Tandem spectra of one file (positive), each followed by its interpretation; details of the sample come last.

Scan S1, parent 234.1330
s > 20 %: m/z 174.1125 [C8H16NO3+ (loss of C2H4O2)], 234.1334 [C10H20NO5+ precursor], 164.9845, 192.9793, 188.1281 [C9H18NO3+ (loss of CH2O2)], 148.9896
m 5–20 %: m/z 170.0811 [C8H12NO3+ (loss of C2H8O2)], 198.0756, 204.0086, 86.0964 [C5H12N+], 162.1024
w ≤ 5 %: m/z 205.0387, 155.9867, 136.0618, 128.1069, 95.0603, 170.1181, 159.9820
Result: Ion C10H20NO5+, likely [M+H]+ of C10H19NO5; structure open. Likely class: Carboxylic acids and derivatives. Elutes at 84 s.

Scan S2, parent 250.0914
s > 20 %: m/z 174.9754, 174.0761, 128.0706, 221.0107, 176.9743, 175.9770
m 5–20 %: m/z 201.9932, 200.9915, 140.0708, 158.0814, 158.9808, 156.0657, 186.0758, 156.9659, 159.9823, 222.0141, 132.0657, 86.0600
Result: Best ion formula, uncertain: C9H16NO7+. Some main peaks are unassigned, so the spectrum may be mixed. Elutes at 67 s.

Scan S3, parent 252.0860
s > 20 %: m/z 206.0811 [C11H12NO3+ (loss of CH2O2)], 144.0808 [C10H10N+], 152.0567, 85.0648 [C5H9O+], 252.0866 [C12H14NO5+ precursor], 122.0237 [C6H4NO2+], 224.0916 [C11H14NO4+ (loss of CO)]
m 5–20 %: m/z 104.1069, 140.0339 [C6H6NO3+], 136.0621
w ≤ 5 %: m/z 234.1127, 67.0545 [C5H7+], 172.0756 [C11H10NO+ (loss of CH4O4)], 143.0703 [C7H11O3+], 147.0677, 219.0887, 132.1018, 84.0807
Result: Ion C12H14NO5+, likely [M+H]+ of C12H13NO5; structure open. Elutes at 172 s.

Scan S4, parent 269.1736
s > 20 %: m/z 195.1014 [C11H15O3+ (loss of C4H10O)], 229.0494, 177.0911, 125.0961 [C8H13O+], 127.0753 [C7H11O2+], 233.1534 [C15H21O2+ (loss of 2 H2O)], 189.1122 [C9H17O4+ (loss of C6H8)], 81.0699 [C6H9+]
m 5–20 %: m/z 107.0856 [C8H11+], 109.0647 [C7H9O+], 97.1013 [C7H13+], 105.0698 [C8H9+], 149.0958 [C10H13O+], 251.1265, 95.0853 [C7H11+], 131.0853 [C10H11+], 227.1749, 135.0799 [C9H11O+]
Result: Best ion formula, uncertain: C15H25O4+. Elutes at 257 s.

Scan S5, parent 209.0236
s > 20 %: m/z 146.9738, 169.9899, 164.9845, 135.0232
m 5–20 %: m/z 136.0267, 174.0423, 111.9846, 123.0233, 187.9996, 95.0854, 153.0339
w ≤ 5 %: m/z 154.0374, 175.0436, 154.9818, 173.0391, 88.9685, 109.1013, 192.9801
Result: Precursor loses C2H2O3 to 135.0232. Elutes at 87 s.

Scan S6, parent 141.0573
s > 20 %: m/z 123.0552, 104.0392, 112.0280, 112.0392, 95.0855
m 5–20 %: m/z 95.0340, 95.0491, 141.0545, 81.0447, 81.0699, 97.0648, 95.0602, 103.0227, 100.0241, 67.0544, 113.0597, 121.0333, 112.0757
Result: Not annotated. Elutes at 55 s.

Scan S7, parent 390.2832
s > 20 %: m/z 291.1953 [C18H27O3+ (loss of C2H13NO3)], 189.1126 [C9H17O4+], 273.1849 [C18H25O2+], 233.1535, 351.1751, 104.0705 [C4H10NO2+], 123.0804 [C8H11O+], 251.1648
m 5–20 %: m/z 109.1013 [C8H13+], 93.0698 [C7H9+], 125.0961 [C8H13O+], 81.0698 [C6H9+], 107.0857 [C8H11+], 121.1010 [C9H13+], 133.1010 [C10H13+], 372.1795, 95.0853 [C7H11+], 136.0621
Result: Ion C20H40NO6+, likely [M+H]+ of C20H39NO6; structure open. A better scan would help confirm this. Elutes at 253 s.
Candidates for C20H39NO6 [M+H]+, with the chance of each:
- 0.10 O=C(O)CNC(=O)CCCCCCCC(O)C(O)CCCCCCCCO (in silico)
- 0.90 not listed

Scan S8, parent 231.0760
s > 20 %: m/z 231.0770 [C12H11N2O3+ precursor], 157.0761 [C10H9N2+ (loss of C2H2O3)], 185.0710 [C11H9N2O+ (loss of CH2O2)]
m 5–20 %: m/z 203.0814 [C11H11N2O2+ (loss of CO)], 201.0042, 149.0122, 210.0624, 156.9782, 112.0755, 200.0088, 184.0958, 172.0957, 212.0907, 213.0016
w ≤ 5 %: m/z 130.0646, 84.0806, 211.0636, 152.0706
Result: Best ion formula, uncertain: C12H11N2O3+. Elutes at 125 s.

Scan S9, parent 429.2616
s > 20 %: m/z 411.2508, 393.2417 [C26H33O3+ (loss of 2 H2O)], 351.2317 [C24H31O2+ (loss of C2H6O3)], 365.2470 [C25H33O2+ (loss of CH2O2 + H2O)], 383.2014, 369.2426 [C24H33O3+ (loss of C2H4O2)], 173.0962 [C12H13O+], 215.1432 [C15H19O+], 383.2582 [C25H35O3+ (loss of CH2O2)], 133.1012 [C10H13+], 229.1587 [C16H21O+], 375.2317 [C26H31O2+ (loss of 3 H2O)], 351.1940 [C23H27O3+ (loss of C3H10O2)], 429.2634 [C26H37O5+ precursor], 309.1848 [C21H25O2+], 401.2126, 175.0749 [C11H11O2+], 295.1690 [C20H23O2+]
Result: Ion C26H37O5+, likely [M+H]+ of C26H36O5; structure open. Elutes at 258 s.

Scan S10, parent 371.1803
s > 20 %: m/z 371.1807 [C17H27N2O7+ precursor]
m 5–20 %: m/z 325.1753 [C16H25N2O5+ (loss of CH2O2)], 157.0608 [C6H9N2O3+], 111.0552 [C5H7N2O+]
w ≤ 5 %: m/z 307.1646 [C16H23N2O4+ (loss of CH2O2 + H2O)], 353.1704 [C17H25N2O6+ (loss of H2O)]
Result: Best ion formula, uncertain: C17H27N2O7+. Elutes at 184 s.

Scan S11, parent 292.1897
s > 20 %: m/z 292.1911 [C17H26NO3+ precursor]
m 5–20 %: m/z 273.1852, 109.0648 [C7H9O+], 81.0698 [C6H9+], 145.1010 [C11H13+], 119.0857 [C9H11+], 161.0962 [C11H13O+], 190.0863 [C11H12NO2+], 95.0855 [C7H11+], 166.0864 [C9H12NO2+], 133.1011 [C10H13+], 147.1170 [C11H15+], 105.0698 [C8H9+], 107.0856 [C8H11+], 93.0700 [C7H9+], 149.0121, 135.0804 [C9H11O+], 83.0857 [C6H11+]
Result: Ion C17H26NO3+, likely [M+H]+ of C17H25NO3; structure open. Elutes at 220 s.

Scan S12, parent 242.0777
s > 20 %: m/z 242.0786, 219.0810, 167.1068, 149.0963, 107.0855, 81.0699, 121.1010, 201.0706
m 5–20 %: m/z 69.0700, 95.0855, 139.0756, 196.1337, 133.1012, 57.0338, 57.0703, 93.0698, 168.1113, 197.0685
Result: Composition C12H13NNaO3+; not identified further. Another ion of the same compound would help confirm this. Elutes at 228 s.

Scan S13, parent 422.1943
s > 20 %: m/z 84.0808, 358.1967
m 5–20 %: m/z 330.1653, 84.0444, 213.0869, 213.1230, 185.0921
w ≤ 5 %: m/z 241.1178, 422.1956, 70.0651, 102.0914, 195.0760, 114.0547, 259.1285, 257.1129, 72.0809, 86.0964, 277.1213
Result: Low-mass fragments fit 84.0808 C5H10N+, 84.0444 C4H6NO+. Often a marker: 84.0808 (lysine or pipecolate immonium); isomers are possible. Formula candidates: C17H32N3O7S+ 0.44. Elutes at 142 s.

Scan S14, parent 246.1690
s > 20 %: m/z 228.2322, 148.0968 [C6H14NO3+ (loss of C6H10O)], 130.0652 [C9H8N+], 102.0914 [C5H12NO+], 200.1643 [C11H22NO2+ (loss of CH2O2)], 84.0808 [C5H10N+]
m 5–20 %: m/z 85.0649 [C5H9O+], 172.0754, 99.0804 [C6H11O+], 222.9934, 74.0602 [C3H8NO+], 163.0392
w ≤ 5 %: m/z 71.0856 [C5H11+], 69.0700 [C5H9+], 204.0649, 83.0856 [C6H11+], 125.0956, 194.0412
Result: Composition C12H24NO4+; not identified further. Likely class: Carboxylic acids and derivatives. Elutes at 231 s.

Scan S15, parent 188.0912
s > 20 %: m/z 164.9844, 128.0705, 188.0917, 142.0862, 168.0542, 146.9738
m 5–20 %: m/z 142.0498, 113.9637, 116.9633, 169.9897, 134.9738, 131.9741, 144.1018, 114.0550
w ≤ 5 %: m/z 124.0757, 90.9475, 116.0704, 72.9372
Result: Ion C8H14NO4+, likely [M+H]+ of C8H13NO4; structure open. Elutes at 80 s.

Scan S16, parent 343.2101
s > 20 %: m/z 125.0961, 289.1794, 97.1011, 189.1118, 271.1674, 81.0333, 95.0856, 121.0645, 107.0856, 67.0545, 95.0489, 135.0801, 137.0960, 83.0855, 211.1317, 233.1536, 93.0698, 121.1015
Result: Precursor loses 3 H2O to 289.1794. Low-mass fragments fit 137.0960 C9H13O+, 135.0801 C9H11O+, 125.0961 C8H13O+, 121.1015 C9H13+, 121.0645 C8H9O+, 107.0856 C8H11+, 97.1011 C7H13+, 95.0856 C7H11+, 95.0489 C6H7O+, 93.0698 C7H9+, 83.0855 C6H11+, 81.0333 C5H5O+, 67.0545 C5H7+. Elutes at 247 s.

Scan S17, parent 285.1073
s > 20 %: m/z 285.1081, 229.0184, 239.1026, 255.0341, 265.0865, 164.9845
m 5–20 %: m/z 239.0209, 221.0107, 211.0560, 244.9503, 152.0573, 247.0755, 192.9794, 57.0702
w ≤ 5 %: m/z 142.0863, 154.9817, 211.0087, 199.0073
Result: Precursor loses CH2O2 to 239.1026. Low-mass fragments fit 142.0863 C7H12NO2+, 57.0702 C4H9+. Elutes at 83 s.

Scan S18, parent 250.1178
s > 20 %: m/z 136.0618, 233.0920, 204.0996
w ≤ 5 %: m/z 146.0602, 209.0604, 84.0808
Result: Precursor loses NH3 to 233.0920. Elutes at 178 s.

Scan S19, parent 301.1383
s > 20 %: m/z 301.1389 [C13H21N2O6+ precursor], 142.0499 [C6H8NO3+], 221.0107, 157.0610 [C6H9N2O3+], 237.0866 [C11H13N2O4+ (loss of C2H8O2)]
m 5–20 %: m/z 221.0871, 283.0924, 111.0555 [C5H7N2O+], 209.0435 [C10H9O5+ (loss of C3H12N2O)], 96.0444 [C5H6NO+], 203.0002, 87.0443 [C4H7O2+]
w ≤ 5 %: m/z 221.0308, 97.0288 [C5H5O2+], 199.0084, 255.1336 [C12H19N2O4+ (loss of CH2O2)], 84.0810 [C5H10N+], 140.0711 [C7H10NO2+]
Result: Best ion formula, uncertain: C13H21N2O6+. Elutes at 87 s.
Candidates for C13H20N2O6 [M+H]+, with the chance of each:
- 0.21 CCOC(C)(C)C(Oc1nc(OC)cc(OC)n1)C(=O)O
- 0.79 not listed

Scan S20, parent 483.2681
s > 20 %: m/z 483.2696 [C24H39N2O8+ precursor], 157.0609 [C6H9N2O3+]
m 5–20 %: m/z 111.0554 [C5H7N2O+]
w ≤ 5 %: m/z 437.2651 [C23H37N2O6+ (loss of CH2O2)], 193.1221 [C12H17O2+], 211.1316, 81.0700, 69.0698, 147.1162, 125.0959, 84.0803, 385.1898
Result: Best ion formula, uncertain: C24H39N2O8+. Elutes at 247 s.

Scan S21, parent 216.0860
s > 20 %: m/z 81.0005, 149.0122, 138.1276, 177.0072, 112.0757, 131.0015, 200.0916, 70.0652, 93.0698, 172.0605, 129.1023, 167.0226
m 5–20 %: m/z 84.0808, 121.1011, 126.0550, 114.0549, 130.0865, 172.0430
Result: Composition C9H14NO5+; not identified further. A better scan would help confirm this. Elutes at 101 s.

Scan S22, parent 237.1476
s > 20 %: m/z 237.1477 [C14H21O3+ precursor], 177.9924, 131.0015, 81.0699 [C6H9+], 95.0491 [C6H7O+], 109.0649 [C7H9O+], 133.1010 [C10H13+], 149.0119, 219.1374 [C14H19O2+ (loss of H2O)], 173.1325 [C13H17+ (loss of CH2O2 + H2O)], 112.9911, 135.0802 [C9H11O+], 95.0855 [C7H11+], 93.0696 [C7H9+], 151.1115 [C10H15O+ (loss of C4H6O2)], 99.0804 [C6H11O+], 107.0855 [C8H11+], 109.1009 [C8H13+]
Result: Best ion formula, uncertain: C14H21O3+. Elutes at 213 s.

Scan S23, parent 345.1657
s > 20 %: m/z 345.1656 [C18H26NaO5+ precursor], 303.1339, 301.1771 [C17H26NaO3+ (loss of CO2)]
m 5–20 %: m/z 81.0699 [C6H9+], 123.0800 [C8H11O+], 304.1387, 95.0853 [C7H11+], 125.0957 [C8H13O+], 107.0857 [C8H11+], 291.1951, 273.1849, 93.0697 [C7H9+], 109.0645 [C7H9O+], 109.1009 [C8H13+], 97.0644 [C6H9O+], 121.1008 [C9H13+], 88.0392, 67.0543 [C5H7+]
Result: Best ion formula, uncertain: C18H26NaO5+. Elutes at 259 s.

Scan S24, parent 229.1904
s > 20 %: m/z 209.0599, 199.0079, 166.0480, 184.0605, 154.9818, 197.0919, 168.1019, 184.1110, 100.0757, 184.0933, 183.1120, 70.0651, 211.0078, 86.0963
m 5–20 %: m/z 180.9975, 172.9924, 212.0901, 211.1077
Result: Low-mass fragments fit 100.0757 C5H10NO+, 86.0963 C5H12N+, 70.0651 C4H8N+. Often a marker: 86.0963 (leucine or isoleucine immonium), 70.0651 (proline immonium); isomers are possible. Elutes at 44 s.

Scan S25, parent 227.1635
s > 20 %: m/z 115.0753 [C6H11O2+], 95.0491 [C6H7O+], 133.1011 [C10H13+ (loss of C3H10O3)], 153.0909 [C9H13O2+ (loss of C4H10O)], 99.0440 [C5H7O2+], 173.1324 [C13H17+ (loss of 3 H2O)], 97.0647 [C6H9O+], 191.1428 [C13H19O+ (loss of 2 H2O)], 209.1534 [C13H21O2+ (loss of H2O)]
m 5–20 %: m/z 151.1117 [C10H15O+ (loss of C3H8O2)], 99.0803 [C6H11O+], 109.1012 [C8H13+], 139.1116 [C9H15O+ (loss of C4H8O2)], 107.0854 [C8H11+], 123.1167 [C9H15+], 93.0699 [C7H9+], 109.0647 [C7H9O+], 156.1383
Result: Ion C13H23O3+, likely [M+H]+ of C13H22O3; structure open. Elutes at 192 s.

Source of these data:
Species: Gorilla gorilla
MS platform: Q Exactive
Preparation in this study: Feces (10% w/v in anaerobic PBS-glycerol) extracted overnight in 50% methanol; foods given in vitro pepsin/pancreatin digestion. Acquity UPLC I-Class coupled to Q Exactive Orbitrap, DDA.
Sample metadata: extract: 50% methanol; method: LC-MS/MS, Q Exactive, DDA; material: feces
Dataset: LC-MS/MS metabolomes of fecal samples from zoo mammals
Tags: Feces
